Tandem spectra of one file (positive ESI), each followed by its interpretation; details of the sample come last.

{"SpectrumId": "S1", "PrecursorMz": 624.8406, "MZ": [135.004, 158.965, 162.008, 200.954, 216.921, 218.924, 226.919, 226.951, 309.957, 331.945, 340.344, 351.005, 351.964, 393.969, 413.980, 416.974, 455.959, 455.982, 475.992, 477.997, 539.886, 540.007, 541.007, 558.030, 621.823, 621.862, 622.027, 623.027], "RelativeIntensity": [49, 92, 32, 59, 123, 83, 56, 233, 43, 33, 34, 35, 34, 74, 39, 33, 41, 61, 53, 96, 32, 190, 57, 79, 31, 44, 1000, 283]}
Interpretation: Likely inorganic or metal-containing ion. A better scan would help confirm this. Estimated probability 0.68. Retention time: 10.1 min.

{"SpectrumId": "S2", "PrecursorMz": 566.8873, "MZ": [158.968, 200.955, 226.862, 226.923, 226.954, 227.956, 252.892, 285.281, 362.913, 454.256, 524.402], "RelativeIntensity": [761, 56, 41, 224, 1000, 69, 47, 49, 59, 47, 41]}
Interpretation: Likely inorganic or metal-containing ion. Estimated probability 0.80. Retention time: 9.6 min.

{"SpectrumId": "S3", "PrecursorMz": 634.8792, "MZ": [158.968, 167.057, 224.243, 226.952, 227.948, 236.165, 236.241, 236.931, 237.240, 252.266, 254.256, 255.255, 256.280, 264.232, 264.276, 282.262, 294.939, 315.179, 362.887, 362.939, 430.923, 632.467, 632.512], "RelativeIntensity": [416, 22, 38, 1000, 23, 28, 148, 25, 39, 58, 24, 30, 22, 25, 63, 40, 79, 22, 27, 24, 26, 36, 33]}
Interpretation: Likely inorganic or metal-containing ion. Estimated probability 0.80. Retention time: 10.2 min.

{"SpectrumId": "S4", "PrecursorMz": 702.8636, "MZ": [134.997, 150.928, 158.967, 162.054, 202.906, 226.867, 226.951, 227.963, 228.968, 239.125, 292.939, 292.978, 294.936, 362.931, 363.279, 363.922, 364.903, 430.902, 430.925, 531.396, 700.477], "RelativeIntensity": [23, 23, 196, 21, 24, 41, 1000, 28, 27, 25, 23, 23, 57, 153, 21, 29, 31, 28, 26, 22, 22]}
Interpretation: Reads as salt cluster ion (C7H14O21P2Na9+). A better scan would help confirm this. Estimated probability 0.58. Retention time: 10.1 min.

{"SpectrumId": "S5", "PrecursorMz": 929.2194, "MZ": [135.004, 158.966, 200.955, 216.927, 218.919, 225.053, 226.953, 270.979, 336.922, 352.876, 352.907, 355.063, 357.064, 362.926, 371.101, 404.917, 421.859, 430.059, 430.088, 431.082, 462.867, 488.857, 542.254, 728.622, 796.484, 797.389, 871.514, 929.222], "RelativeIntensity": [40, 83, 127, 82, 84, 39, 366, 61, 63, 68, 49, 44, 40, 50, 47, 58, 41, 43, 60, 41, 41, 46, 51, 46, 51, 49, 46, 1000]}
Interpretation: Likely siloxane background ion. A better scan would help confirm this. Estimated probability 0.92. Retention time: 9.7 min.

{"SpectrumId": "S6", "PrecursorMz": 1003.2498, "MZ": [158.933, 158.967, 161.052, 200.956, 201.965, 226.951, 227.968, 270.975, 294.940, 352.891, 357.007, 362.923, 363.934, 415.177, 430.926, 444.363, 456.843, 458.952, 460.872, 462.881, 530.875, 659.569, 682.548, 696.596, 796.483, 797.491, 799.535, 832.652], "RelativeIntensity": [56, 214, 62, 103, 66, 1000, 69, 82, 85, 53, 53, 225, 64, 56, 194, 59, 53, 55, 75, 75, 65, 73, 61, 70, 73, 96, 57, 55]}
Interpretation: Likely siloxane background ion. A better scan would help confirm this. Estimated probability 0.93. Retention time: 10.2 min.

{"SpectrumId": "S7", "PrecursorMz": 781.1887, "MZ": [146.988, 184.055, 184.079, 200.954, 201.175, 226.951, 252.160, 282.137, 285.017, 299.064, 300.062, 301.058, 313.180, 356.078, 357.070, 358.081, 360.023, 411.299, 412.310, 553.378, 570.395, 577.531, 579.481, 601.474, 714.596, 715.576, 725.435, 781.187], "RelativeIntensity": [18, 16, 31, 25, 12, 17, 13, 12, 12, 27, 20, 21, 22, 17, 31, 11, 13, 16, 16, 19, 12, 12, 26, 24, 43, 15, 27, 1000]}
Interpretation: Likely siloxane background ion. A better scan would help confirm this. Estimated probability 0.92. Retention time: 8.9 min.

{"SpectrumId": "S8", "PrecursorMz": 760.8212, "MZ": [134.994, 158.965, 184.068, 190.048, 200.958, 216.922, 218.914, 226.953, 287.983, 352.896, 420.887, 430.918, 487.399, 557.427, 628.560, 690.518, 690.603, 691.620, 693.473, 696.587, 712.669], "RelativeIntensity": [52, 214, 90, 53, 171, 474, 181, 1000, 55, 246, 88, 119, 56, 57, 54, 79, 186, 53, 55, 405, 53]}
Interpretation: Reads as salt cluster ion (C10H10O20ClNa12+). Estimated probability 0.53. Retention time: 10.2 min.

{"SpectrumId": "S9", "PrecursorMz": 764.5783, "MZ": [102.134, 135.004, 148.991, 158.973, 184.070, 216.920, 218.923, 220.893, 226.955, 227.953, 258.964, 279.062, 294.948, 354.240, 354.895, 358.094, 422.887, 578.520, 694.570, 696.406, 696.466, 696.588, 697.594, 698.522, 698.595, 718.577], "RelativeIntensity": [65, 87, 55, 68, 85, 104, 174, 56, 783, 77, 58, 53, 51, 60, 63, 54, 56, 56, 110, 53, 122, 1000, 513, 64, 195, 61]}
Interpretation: Tentative composition C41H83NO9P+. Much of the strong signal is not assigned to this ion. Retention time: 10.2 min.

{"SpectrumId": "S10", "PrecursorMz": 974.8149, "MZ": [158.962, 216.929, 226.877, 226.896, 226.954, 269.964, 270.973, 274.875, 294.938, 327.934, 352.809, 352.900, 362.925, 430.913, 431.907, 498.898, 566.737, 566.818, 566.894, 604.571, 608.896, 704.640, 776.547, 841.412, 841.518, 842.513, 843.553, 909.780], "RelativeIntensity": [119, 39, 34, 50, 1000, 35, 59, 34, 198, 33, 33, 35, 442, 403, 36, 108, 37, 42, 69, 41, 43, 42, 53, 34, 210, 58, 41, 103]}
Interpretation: Tentative composition C63H108NO6+. A better scan would help confirm this. Much of the strong signal is not assigned to this ion. Retention time: 10.3 min.

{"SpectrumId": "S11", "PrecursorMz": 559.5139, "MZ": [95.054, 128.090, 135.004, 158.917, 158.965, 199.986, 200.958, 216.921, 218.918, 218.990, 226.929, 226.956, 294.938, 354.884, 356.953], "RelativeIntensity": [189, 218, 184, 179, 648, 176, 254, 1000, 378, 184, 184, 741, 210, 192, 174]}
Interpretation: Likely inorganic or metal-containing ion. A better scan would help confirm this. Estimated probability 0.63. Retention time: 9.9 min.

{"SpectrumId": "S12", "PrecursorMz": 663.4545, "MZ": [120.990, 200.949, 226.907, 226.944, 247.006, 251.035, 307.195, 336.976, 363.173, 383.142, 439.131, 439.196, 440.194, 475.366, 495.151, 495.264, 496.264, 497.266, 551.219, 551.325, 552.247, 552.331, 553.325, 606.137, 607.392, 608.360, 608.408, 660.554], "RelativeIntensity": [26, 39, 39, 82, 26, 28, 27, 29, 44, 114, 79, 293, 135, 26, 50, 1000, 187, 42, 49, 612, 27, 141, 51, 26, 200, 27, 53, 33], "annotation": ["", "", "", "", "", "", "", "", "", "C22H24O4P+", "", "", "", "", "", "C30H40O4P+", "", "", "", "C34H48O4P+", "", "", "", "", "C38H56O4P+ loss of C4H8", "", "", ""]}
Interpretation: Likely Tris(2,4-di-tert-butylphenyl)phosphate, CC(C)(C)c1ccc(OP(=O)(Oc2ccc(C(C)(C)C)cc2C(C)(C)C)Oc2ccc(C(C)(C)C)cc2C(C)(C)C)c(C(C)(C)C)c1 (C42H63O4P, [M+H]+). Likely class: Organic phosphoric acids and derivatives. Estimated probability 0.81. Retention time: 9.8 min.
Structure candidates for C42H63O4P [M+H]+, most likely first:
Tris(2,4-di-tert-butylphenyl)phosphate, CC(C)(C)c1ccc(OP(=O)(Oc2ccc(C(C)(C)C)cc2C(C)(C)C)Oc2ccc(C(C)(C)C)cc2C(C)(C)C)c(C(C)(C)C)c1 0.81
other 0.19

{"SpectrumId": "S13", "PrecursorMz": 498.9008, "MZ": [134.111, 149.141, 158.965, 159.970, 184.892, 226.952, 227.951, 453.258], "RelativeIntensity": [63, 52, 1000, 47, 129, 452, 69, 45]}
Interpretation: Likely inorganic or metal-containing ion. Estimated probability 0.80. Retention time: 9.6 min.

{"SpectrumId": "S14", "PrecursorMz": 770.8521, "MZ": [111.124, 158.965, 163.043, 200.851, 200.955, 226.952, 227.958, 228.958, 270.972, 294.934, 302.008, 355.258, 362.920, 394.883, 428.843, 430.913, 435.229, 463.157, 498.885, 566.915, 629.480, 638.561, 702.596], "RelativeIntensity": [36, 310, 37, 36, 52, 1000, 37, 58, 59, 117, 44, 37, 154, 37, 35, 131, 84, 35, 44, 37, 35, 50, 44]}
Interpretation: Reads as salt cluster ion (C11H7O18F6Na10+). Estimated probability 0.90. Retention time: 10.0 min.

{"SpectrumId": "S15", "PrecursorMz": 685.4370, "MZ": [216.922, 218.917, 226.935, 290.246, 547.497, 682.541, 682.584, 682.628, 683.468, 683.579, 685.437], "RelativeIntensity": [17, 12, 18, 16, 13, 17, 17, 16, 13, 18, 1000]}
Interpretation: The ion is C42H63NaO4P+. This ion alone may not settle the call. Retention time: 9.8 min.

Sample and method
Source given for the study: animalia
Instrument: maXis
Preparation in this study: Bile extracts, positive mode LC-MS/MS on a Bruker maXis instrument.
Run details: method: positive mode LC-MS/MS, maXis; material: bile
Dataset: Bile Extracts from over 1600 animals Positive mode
Tags: Bile Acids, Animals, Bile Salts
